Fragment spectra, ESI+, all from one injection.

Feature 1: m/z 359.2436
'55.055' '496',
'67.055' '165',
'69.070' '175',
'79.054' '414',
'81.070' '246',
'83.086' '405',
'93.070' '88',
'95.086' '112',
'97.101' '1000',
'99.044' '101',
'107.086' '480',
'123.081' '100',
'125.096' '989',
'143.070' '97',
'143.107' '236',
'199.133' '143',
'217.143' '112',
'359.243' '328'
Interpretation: Best ion formula, uncertain: C19H35O6+. A better scan would help confirm this. It comes off at 216 s.
Peaks: 359.243 C19H35O6+ (precursor) | 217.143 C11H21O4+ | 199.133 C11H19O3+ | 143.107 C8H15O2+ | 143.070 C7H11O3+ | 107.086 C8H11+ | 99.044 C5H7O2+ | 97.101 C7H13+ | 95.086 C7H11+ | 93.070 C7H9+ | 83.086 C6H11+ | 81.070 C6H9+ | 79.054 C6H7+ | 69.070 C5H9+ | 67.055 C5H7+ | 55.055 C4H7+

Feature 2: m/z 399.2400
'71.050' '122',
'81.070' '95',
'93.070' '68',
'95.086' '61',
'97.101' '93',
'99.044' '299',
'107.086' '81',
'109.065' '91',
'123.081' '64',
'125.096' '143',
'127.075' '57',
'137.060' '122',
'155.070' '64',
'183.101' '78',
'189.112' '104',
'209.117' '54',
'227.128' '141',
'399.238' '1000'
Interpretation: Best ion formula, uncertain: C21H35O7+. It comes off at 214 s.
Peaks: 399.238 C21H35O7+ (precursor) | 227.128 C12H19O4+ | 209.117 C12H17O3+ | 189.112 C9H17O4+ | 183.101 C10H15O3+ | 155.070 C8H11O3+ | 137.060 C8H9O2+ | 127.075 C7H11O2+ | 109.065 C7H9O+ | 107.086 C8H11+ | 99.044 C5H7O2+ | 97.101 C7H13+ | 95.086 C7H11+ | 93.070 C7H9+ | 81.070 C6H9+ | 71.050 C4H7O+

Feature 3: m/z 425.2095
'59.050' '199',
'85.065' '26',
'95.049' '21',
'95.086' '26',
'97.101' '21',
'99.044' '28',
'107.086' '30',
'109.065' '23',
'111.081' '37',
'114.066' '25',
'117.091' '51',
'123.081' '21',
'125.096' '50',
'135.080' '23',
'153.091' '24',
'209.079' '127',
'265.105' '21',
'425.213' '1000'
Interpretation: Fragments with one fitting formula: 117.091 C6H13O2+, 114.066 C4H8N3O+, 111.081 C7H11O+, 109.065 C7H9O+, 107.086 C8H11+, 99.044 C5H7O2+, 97.101 C7H13+, 95.086 C7H11+, 95.049 C6H7O+, 85.065 C5H9O+, 59.050 C3H7O+. No confident formula. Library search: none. It comes off at 212 s.

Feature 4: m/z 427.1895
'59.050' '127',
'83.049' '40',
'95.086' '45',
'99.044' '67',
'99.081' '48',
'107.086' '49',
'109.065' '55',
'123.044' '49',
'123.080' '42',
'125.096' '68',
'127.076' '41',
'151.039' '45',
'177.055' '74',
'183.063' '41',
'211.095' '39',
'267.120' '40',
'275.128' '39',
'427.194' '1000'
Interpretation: Fragments with one fitting formula: 127.076 C7H11O2+, 123.044 C7H7O2+, 109.065 C7H9O+, 107.086 C8H11+, 99.081 C6H11O+, 99.044 C5H7O2+, 95.086 C7H11+, 83.049 C5H7O+, 59.050 C3H7O+. No confident formula. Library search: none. It comes off at 211 s.

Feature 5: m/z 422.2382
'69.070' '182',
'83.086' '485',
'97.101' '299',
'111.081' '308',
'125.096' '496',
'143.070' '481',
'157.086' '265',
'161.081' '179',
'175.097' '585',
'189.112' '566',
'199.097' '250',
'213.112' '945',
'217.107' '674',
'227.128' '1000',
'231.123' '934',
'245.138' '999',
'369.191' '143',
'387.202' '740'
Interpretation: Best ion formula, uncertain: C19H36NO9+. It comes off at 209 s.
Peaks: 387.202 C19H31O8+ (loss of H2O + NH3) | 369.191 C19H29O7+ (loss of 2 H2O + NH3) | 245.138 C12H21O5+ | 231.123 C11H19O5+ | 227.128 C12H19O4+ | 217.107 C10H17O5+ | 213.112 C11H17O4+ | 199.097 C10H15O4+ | 189.112 C9H17O4+ | 175.097 C8H15O4+ | 161.081 C7H13O4+ | 157.086 C8H13O3+ | 143.070 C7H11O3+ | 111.081 C7H11O+ | 97.101 C7H13+ | 83.086 C6H11+ | 69.070 C5H9+

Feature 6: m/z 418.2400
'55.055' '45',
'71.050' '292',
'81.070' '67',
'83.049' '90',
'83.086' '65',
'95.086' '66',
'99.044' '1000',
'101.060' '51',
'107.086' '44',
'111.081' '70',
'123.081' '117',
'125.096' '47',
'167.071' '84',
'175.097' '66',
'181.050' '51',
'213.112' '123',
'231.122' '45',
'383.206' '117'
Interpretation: Fragments with one fitting formula: 111.081 C7H11O+, 101.060 C5H9O2+, 99.044 C5H7O2+, 95.086 C7H11+, 83.086 C6H11+, 83.049 C5H7O+, 81.070 C6H9+, 71.050 C4H7O+. Ranked ion formulas (unconfirmed): C18H37NNaO8+ (94% of fragment height). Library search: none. It comes off at 208 s.

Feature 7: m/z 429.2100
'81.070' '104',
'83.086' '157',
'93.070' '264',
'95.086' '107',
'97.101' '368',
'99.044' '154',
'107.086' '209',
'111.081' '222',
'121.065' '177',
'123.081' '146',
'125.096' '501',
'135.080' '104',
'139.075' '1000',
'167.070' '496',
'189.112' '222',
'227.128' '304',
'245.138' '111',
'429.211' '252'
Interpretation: Ranked ion formulas (unconfirmed): C21H33O9+ (100% of fragment height); C25H33O4S+ (96% of fragment height); C19H34NaO9+ (100% of fragment height). If right, neutral C21H32O9, [M+H]+. If C21H33O9+: assigned ions: 245.138 C12H21O5+, 227.128 C12H19O4+, 189.112 C9H17O4+, 167.070 C9H11O3+, 139.075 C8H11O2+, 121.065 C8H9O+, 111.081 C7H11O+, 107.086 C8H11+, 99.044 C5H7O2+, 97.101 C7H13+, 95.086 C7H11+, 93.070 C7H9+, 83.086 C6H11+, 81.070 C6H9+. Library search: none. It comes off at 207 s.

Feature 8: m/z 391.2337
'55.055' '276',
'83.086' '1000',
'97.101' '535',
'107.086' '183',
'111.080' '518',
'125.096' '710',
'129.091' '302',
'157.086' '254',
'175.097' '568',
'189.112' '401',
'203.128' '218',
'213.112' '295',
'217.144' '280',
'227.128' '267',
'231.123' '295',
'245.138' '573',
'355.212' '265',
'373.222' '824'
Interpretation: Best ion formula, uncertain: C19H35O8+. It comes off at 214 s.
Peaks: 373.222 C19H33O7+ (loss of H2O) | 355.212 C19H31O6+ (loss of 2 H2O) | 245.138 C12H21O5+ | 231.123 C11H19O5+ | 227.128 C12H19O4+ | 217.144 C11H21O4+ | 213.112 C11H17O4+ | 203.128 C10H19O4+ | 189.112 C9H17O4+ | 175.097 C8H15O4+ | 157.086 C8H13O3+ | 129.091 C7H13O2+ | 111.080 C7H11O+ | 107.086 C8H11+ | 97.101 C7H13+ | 83.086 C6H11+ | 55.055 C4H7+

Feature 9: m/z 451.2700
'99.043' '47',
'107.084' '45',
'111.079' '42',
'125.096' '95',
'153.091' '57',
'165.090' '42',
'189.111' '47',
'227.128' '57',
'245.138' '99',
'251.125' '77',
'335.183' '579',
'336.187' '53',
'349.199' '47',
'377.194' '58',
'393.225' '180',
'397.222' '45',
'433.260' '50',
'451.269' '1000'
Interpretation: Best ion formula, uncertain: C25H39O7+. A better scan would help confirm this. It comes off at 215 s.

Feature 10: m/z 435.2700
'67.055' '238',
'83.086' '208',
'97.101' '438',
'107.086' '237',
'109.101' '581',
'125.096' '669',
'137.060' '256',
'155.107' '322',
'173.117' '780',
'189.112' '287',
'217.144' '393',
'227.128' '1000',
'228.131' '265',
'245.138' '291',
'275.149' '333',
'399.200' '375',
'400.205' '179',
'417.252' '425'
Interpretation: Fragments with one fitting formula: 173.117 C9H17O3+, 155.107 C9H15O2+, 109.101 C8H13+, 107.086 C8H11+, 97.101 C7H13+, 83.086 C6H11+, 67.055 C5H7+. Ranked ion formulas (unconfirmed): C20H39N2O8+ (82% of fragment height). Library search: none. It comes off at 214 s.

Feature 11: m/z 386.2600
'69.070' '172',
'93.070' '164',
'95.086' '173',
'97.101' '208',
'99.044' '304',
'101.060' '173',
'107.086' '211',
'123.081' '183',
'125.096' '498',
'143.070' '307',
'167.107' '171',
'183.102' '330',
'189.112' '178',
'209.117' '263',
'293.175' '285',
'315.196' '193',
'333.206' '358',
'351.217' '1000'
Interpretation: Fragments with one fitting formula: 143.070 C7H11O3+, 107.086 C8H11+, 101.060 C5H9O2+, 99.044 C5H7O2+, 97.101 C7H13+, 95.086 C7H11+, 93.070 C7H9+, 69.070 C5H9+. No confident formula. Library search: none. It comes off at 215 s.

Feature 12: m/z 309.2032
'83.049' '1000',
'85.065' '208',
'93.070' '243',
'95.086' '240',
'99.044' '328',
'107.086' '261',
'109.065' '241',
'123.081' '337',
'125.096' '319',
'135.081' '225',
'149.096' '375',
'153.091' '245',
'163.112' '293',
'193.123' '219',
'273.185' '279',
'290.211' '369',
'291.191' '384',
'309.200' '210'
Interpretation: Fragments with one fitting formula: 109.065 C7H9O+, 107.086 C8H11+, 99.044 C5H7O2+, 95.086 C7H11+, 93.070 C7H9+, 85.065 C5H9O+, 83.049 C5H7O+. Ranked ion formulas (unconfirmed): C13H29N2O6+ (90% of fragment height). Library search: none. It comes off at 208 s.

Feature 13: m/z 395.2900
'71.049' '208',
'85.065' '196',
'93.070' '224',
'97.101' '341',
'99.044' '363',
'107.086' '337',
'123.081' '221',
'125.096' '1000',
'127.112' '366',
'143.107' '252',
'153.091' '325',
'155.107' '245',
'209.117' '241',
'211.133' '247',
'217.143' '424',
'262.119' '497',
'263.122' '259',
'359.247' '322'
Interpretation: Fragments with one fitting formula: 155.107 C9H15O2+, 143.107 C8H15O2+, 127.112 C8H15O+, 107.086 C8H11+, 99.044 C5H7O2+, 97.101 C7H13+, 93.070 C7H9+, 85.065 C5H9O+, 71.049 C4H7O+. No confident formula. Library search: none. It comes off at 215 s.

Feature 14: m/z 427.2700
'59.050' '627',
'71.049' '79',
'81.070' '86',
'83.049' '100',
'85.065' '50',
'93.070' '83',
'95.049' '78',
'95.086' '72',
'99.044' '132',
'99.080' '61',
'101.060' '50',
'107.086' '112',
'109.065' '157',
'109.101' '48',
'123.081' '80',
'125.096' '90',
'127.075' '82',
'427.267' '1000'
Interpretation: Ranked ion formulas (unconfirmed): C23H39O7+ (100% of fragment height). If C23H39O7+: fragments: 127.075 C7H11O2+, 109.101 C8H13+, 109.065 C7H9O+, 107.086 C8H11+, 101.060 C5H9O2+, 99.080 C6H11O+, 99.044 C5H7O2+, 95.086 C7H11+, 95.049 C6H7O+, 93.070 C7H9+, 85.065 C5H9O+, 83.049 C5H7O+, 81.070 C6H9+, 71.049 C4H7O+, 59.050 C3H7O+. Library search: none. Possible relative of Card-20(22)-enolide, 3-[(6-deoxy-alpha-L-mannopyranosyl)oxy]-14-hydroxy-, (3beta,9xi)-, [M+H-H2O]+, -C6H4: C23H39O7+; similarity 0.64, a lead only. It comes off at 216 s.

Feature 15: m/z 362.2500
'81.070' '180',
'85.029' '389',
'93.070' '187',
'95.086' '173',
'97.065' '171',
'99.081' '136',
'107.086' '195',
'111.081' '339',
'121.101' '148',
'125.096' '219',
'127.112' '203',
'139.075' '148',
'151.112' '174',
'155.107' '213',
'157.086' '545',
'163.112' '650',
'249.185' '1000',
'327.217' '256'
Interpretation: Fragments with one fitting formula: 163.112 C11H15O+, 157.086 C8H13O3+, 155.107 C9H15O2+, 151.112 C10H15O+, 127.112 C8H15O+, 111.081 C7H11O+, 107.086 C8H11+, 99.081 C6H11O+, 97.065 C6H9O+, 95.086 C7H11+, 93.070 C7H9+, 85.029 C4H5O2+, 81.070 C6H9+. No confident formula. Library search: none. It comes off at 216 s.

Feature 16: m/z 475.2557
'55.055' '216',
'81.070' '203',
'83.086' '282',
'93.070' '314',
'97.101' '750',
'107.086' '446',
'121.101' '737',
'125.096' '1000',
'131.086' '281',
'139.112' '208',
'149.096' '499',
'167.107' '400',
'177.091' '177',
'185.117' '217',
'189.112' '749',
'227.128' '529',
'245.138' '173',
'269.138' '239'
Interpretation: Ranked ion formulas (unconfirmed): C23H39O10+ (100% of fragment height); C24H35N4O6+ (100% of fragment height). If C23H39O10+: assigned ions: 269.138 C14H21O5+, 245.138 C12H21O5+, 227.128 C12H19O4+, 189.112 C9H17O4+, 185.117 C10H17O3+, 177.091 C11H13O2+, 167.107 C10H15O2+, 149.096 C10H13O+, 139.112 C9H15O+, 131.086 C10H11+, 107.086 C8H11+, 97.101 C7H13+, 93.070 C7H9+, 83.086 C6H11+, 81.070 C6H9+, 55.055 C4H7+. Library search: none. It comes off at 212 s.

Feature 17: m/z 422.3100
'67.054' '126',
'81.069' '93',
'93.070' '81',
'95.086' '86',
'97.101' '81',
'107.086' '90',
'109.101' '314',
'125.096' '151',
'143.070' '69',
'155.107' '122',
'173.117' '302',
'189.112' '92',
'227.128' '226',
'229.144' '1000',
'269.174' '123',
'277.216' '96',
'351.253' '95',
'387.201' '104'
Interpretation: Tentatively the lipid MG 18:1;O3 (C21H40O7, [M+NH4]+). It comes off at 217 s.
Peaks: 351.253 C21H35O4+ (loss of H9NO3) | 277.216 C18H29O2+ | 229.144 C12H21O4+ | 227.128 C12H19O4+ | 189.112 C9H17O4+ | 173.117 C9H17O3+ | 155.107 C9H15O2+ | 143.070 C7H11O3+ | 109.101 C8H13+ | 107.086 C8H11+ | 97.101 C7H13+ | 95.086 C7H11+ | 93.070 C7H9+ | 81.069 C6H9+ | 67.054 C5H7+

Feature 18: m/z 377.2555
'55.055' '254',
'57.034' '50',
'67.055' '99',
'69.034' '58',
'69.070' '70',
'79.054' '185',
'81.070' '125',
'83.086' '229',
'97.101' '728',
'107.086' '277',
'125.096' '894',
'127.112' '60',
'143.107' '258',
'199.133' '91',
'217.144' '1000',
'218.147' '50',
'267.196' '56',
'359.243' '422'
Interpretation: Best ion formula, uncertain: C19H37O7+. It comes off at 214 s.
Peaks: 359.243 C19H35O6+ (loss of H2O) | 267.196 C16H27O3+ | 217.144 C11H21O4+ | 199.133 C11H19O3+ | 143.107 C8H15O2+ | 127.112 C8H15O+ | 107.086 C8H11+ | 97.101 C7H13+ | 83.086 C6H11+ | 81.070 C6H9+ | 79.054 C6H7+ | 69.070 C5H9+ | 69.034 C4H5O+ | 67.055 C5H7+ | 57.034 C3H5O+ | 55.055 C4H7+

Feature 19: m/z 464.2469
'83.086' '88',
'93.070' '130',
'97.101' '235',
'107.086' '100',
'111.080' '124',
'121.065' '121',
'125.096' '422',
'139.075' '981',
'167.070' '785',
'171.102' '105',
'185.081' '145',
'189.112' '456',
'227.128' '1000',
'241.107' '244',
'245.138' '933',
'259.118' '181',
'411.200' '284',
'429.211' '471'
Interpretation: Best ion formula, uncertain: C21H38NO10+. It comes off at 206 s.
Peaks: 429.211 C21H33O9+ (loss of H2O + NH3) | 411.200 C21H31O8+ (loss of 2 H2O + NH3) | 259.118 C12H19O6+ | 245.138 C12H21O5+ | 241.107 C12H17O5+ | 227.128 C12H19O4+ | 189.112 C9H17O4+ | 185.081 C9H13O4+ | 171.102 C9H15O3+ | 167.070 C9H11O3+ | 139.075 C8H11O2+ | 121.065 C8H9O+ | 111.080 C7H11O+ | 107.086 C8H11+ | 97.101 C7H13+ | 93.070 C7H9+ | 83.086 C6H11+

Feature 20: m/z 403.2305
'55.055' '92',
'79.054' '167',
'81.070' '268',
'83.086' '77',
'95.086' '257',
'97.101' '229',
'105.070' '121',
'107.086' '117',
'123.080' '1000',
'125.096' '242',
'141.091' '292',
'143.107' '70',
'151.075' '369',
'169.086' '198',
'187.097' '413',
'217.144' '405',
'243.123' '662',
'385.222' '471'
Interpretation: Fragments with one fitting formula: 141.091 C8H13O2+, 107.086 C8H11+, 105.070 C8H9+, 97.101 C7H13+, 95.086 C7H11+, 83.086 C6H11+, 81.070 C6H9+, 79.054 C6H7+, 55.055 C4H7+. No confident formula. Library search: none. It comes off at 213 s.

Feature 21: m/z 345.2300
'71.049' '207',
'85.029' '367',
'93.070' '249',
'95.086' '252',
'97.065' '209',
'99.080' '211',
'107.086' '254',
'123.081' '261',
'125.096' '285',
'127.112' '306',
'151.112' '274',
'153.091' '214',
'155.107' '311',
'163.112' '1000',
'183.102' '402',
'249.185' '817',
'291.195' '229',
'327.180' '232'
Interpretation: Fragments with one fitting formula: 155.107 C9H15O2+, 151.112 C10H15O+, 127.112 C8H15O+, 107.086 C8H11+, 99.080 C6H11O+, 97.065 C6H9O+, 95.086 C7H11+, 93.070 C7H9+, 85.029 C4H5O2+, 71.049 C4H7O+. No confident formula. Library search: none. It comes off at 208 s.

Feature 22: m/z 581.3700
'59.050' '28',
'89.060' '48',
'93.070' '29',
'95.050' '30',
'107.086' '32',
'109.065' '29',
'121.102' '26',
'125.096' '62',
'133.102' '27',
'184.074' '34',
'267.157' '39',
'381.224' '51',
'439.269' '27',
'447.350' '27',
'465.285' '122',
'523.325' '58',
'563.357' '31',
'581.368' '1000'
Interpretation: Fragments with one fitting formula: 133.102 C10H13+, 109.065 C7H9O+, 107.086 C8H11+, 95.050 C6H7O+, 93.070 C7H9+, 89.060 C4H9O2+, 59.050 C3H7O+. Commonly read as 89.060 (polyethylene glycol unit), though other structures fit. No confident formula. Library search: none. It comes off at 215 s.

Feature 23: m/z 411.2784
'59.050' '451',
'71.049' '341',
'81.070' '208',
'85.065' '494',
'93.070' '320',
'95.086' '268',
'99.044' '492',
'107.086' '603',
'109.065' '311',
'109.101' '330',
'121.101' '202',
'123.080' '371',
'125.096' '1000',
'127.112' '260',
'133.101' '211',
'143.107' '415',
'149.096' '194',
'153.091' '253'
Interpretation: Fragments with one fitting formula: 149.096 C10H13O+, 143.107 C8H15O2+, 133.101 C10H13+, 127.112 C8H15O+, 109.101 C8H13+, 109.065 C7H9O+, 107.086 C8H11+, 99.044 C5H7O2+, 95.086 C7H11+, 93.070 C7H9+, 85.065 C5H9O+, 81.070 C6H9+, 71.049 C4H7O+, 59.050 C3H7O+. No confident formula. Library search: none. It comes off at 217 s.

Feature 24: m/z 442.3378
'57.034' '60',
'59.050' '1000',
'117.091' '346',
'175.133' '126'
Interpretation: [M+NH4]+ of C21H44O8, probably PPG (7), CC(O)COC(C)COC(C)COC(C)COC(C)COC(C)COC(C)CO. Class: Organooxygen compounds. It comes off at 212 s.
Candidates for C21H44O8 [M+NH4]+, with the chance of each: PPG (7), CC(O)COC(C)COC(C)COC(C)COC(C)COC(C)COC(C)CO (0.71) | CC(O)COCC(C)OCC(C)OCC(C)OCC(C)OCC(C)OCC(C)O (0.05) | not listed (0.24)
Peaks: 175.133 C9H19O3+ | 117.091 C6H13O2+ | 59.050 C3H7O+ | 57.034 C3H5O+

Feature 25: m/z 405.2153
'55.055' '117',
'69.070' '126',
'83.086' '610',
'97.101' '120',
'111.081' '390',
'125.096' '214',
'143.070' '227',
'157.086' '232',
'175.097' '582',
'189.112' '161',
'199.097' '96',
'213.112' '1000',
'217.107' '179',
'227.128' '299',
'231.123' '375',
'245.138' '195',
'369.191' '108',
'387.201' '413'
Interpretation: Fragments with one fitting formula: 157.086 C8H13O3+, 143.070 C7H11O3+, 111.081 C7H11O+, 97.101 C7H13+, 83.086 C6H11+, 69.070 C5H9+, 55.055 C4H7+. Ranked ion formulas (unconfirmed): C19H34ClN2O5+ (90% of fragment height); C23H30N2NaO3+ (90% of fragment height). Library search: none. It comes off at 211 s.

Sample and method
Organism: Homo sapiens
MS platform: Q Exactive
Method: C18 positive ESI, Q Exactive
Extract: ethanol-water (9:1)
Material: vagina
Clinical group: healthy
Title: Amerindians UrbanizationGradient
